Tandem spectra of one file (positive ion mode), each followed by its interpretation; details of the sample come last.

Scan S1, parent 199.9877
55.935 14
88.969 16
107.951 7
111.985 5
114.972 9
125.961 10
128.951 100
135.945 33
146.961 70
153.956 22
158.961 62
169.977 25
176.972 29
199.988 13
Likely inorganic or metal-containing ion. Confidence 0.80. Observed at 6.9 min.

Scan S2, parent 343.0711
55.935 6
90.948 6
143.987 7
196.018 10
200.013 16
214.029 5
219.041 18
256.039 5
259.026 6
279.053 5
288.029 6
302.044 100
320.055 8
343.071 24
Reads as iron adduct ion (FeC13H21NO6+). Confidence 0.86. Observed at 6.9 min.

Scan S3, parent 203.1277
56.966 14
83.086 17 C6H11+
97.102 63 C7H13+
107.086 24 C8H11+ loss of C2H8O4
125.096 100 C8H13O+ loss of C2H6O3
130.046 19
135.080 18 C9H11O+ loss of CH8O3
139.052 49
148.057 31
153.062 12
153.091 16 C9H13O2+ loss of CH6O2
162.067 43
171.073 14
203.128 53 precursor
Tentatively COC(=O)CCCCCCCC(=O)O or a related isomer (C10H18O4, [M+H]+). Confidence 0.51. Observed at 6.9 min.
Chance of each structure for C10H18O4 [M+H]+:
  COC(=O)CCCCCCCC(=O)O, p=0.34
  Sebacic acid, O=C(O)CCCCCCCCC(=O)O, p=0.10
  none of these, p=0.56

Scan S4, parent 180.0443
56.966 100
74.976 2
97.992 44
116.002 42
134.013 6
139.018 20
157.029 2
Reads as calcium adduct ion (CaC6H10N3O+). Confidence 0.94. Observed at 7.0 min.

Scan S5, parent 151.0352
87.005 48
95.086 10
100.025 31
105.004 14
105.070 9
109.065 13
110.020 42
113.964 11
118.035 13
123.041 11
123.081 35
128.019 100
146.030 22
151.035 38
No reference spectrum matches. No formula scored well. Precursor loses CO to 123.041. Observed at 7.0 min.

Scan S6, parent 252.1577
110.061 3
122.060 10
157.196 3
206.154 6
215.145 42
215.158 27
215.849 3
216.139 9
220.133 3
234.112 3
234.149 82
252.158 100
Tentative composition C12H23NNaO3+. Another ion of the same compound would help confirm this. Observed at 7.0 min.

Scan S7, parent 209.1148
84.960 16
95.086 15 C7H11+
107.086 23 C8H11+
109.102 25 C8H13+
121.101 23 C9H13+ loss of CH5NaO3
133.101 23 C10H13+ loss of H5NaO3
135.081 23 C9H11O+ loss of CH7NaO2
135.117 22 C10H15+ loss of H3NaO3
149.096 30 C10H13O+ loss of H5NaO2
149.133 16
163.148 29
173.133 36
191.143 100
209.115 34 precursor
Ion C10H18NaO3+, likely [M+Na]+ of C10H18O3; structure open. Confidence 0.73. Observed at 7.0 min.

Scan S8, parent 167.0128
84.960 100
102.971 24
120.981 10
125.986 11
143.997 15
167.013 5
Likely inorganic or metal-containing ion. Confidence 0.80. Observed at 7.0 min.

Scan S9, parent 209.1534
57.071 15 C4H9+
84.960 20
107.086 20 C8H11+
109.102 31 C8H13+
121.101 23 C9H13+ loss of C4H8O2
133.101 24 C10H13+ loss of C3H8O2
135.081 26 C9H11O+ loss of C4H10O
135.117 20 C10H15+ loss of C3H6O2
149.096 28 C10H13O+ loss of C3H8O
149.133 16 C11H17+ loss of C2H4O2
163.148 25 C12H19+ loss of CH2O2
173.133 35 C13H17+ loss of 2 H2O
191.143 100 C13H19O+ loss of H2O
209.154 46 precursor
Ion C13H21O2+, likely [M+H]+ of C13H20O2; structure open. Confidence 0.85. Observed at 7.0 min.
Chance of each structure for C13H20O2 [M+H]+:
  CC(=O)C=CC12OC1(C)CCCC2(C)C, p=0.17
  CC(=O)C=CC1C(C)=CCC(O)C1(C)C, p=0.03
  none of these, p=0.80

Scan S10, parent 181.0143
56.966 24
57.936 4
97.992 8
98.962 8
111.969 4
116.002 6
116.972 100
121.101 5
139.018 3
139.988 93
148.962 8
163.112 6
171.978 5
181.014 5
Likely inorganic or metal-containing ion. Confidence 0.80. Observed at 7.0 min.

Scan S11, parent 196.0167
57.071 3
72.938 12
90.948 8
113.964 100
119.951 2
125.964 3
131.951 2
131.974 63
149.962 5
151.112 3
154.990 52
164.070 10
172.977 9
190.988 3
Likely inorganic or metal-containing ion. Confidence 0.80. Observed at 7.1 min.

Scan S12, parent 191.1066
105.070 3 C8H9+ loss of C4H6O2
105.963 22
107.086 2 C8H11+ loss of C4H4O2
121.101 16 C9H13+ loss of C3H2O2
131.085 3 C10H11+ loss of C2H4O2
133.065 11 C9H9O+ loss of C3H6O
145.101 8 C11H13+ loss of CH2O2
147.117 4 C11H15+ loss of CO2
149.096 9 C10H13O+ loss of C2H2O
149.953 5
163.112 11 C11H15O+ loss of CO
167.963 6
173.096 7 C12H13O+ loss of H2O
191.107 100 precursor
Composition C12H15O2+; not identified further. Confidence 1.00. Observed at 7.2 min.

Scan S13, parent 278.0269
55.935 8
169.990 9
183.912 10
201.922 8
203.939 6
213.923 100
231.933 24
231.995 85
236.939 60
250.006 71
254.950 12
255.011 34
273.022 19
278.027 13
Likely inorganic or metal-containing ion. Confidence 0.80. Observed at 7.2 min.

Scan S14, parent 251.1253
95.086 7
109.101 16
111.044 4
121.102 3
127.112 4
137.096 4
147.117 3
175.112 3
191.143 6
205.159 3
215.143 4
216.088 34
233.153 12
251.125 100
Tentative composition C12H20NaO4+. This scan alone may not settle the call. Observed at 7.2 min.

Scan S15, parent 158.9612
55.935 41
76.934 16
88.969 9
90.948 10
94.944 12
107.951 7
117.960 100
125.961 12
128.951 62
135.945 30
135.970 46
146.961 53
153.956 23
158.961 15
Likely inorganic or metal-containing ion. Confidence 0.80. Observed at 7.3 min.

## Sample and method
Source given for the study: environmental samples
Extract: PPL solid-phase extraction
Method: laboratory 8
Material: algae extract
Project: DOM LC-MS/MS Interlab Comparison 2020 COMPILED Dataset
